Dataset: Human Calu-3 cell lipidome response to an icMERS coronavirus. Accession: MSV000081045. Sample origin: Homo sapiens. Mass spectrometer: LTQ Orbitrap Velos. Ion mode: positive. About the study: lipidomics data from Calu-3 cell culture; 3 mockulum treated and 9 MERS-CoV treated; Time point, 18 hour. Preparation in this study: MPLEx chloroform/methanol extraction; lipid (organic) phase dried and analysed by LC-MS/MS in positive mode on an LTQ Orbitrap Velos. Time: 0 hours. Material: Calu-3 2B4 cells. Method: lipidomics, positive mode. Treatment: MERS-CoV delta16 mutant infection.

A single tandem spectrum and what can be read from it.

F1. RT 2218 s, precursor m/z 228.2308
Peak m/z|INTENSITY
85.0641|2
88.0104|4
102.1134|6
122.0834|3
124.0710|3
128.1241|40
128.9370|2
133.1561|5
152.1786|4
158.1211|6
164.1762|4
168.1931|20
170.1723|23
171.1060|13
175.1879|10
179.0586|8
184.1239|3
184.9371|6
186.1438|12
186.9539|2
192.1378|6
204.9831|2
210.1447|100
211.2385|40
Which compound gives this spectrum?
Best ion formula, uncertain: C14H30NO+. Some main peaks are unassigned, so the spectrum may be mixed.
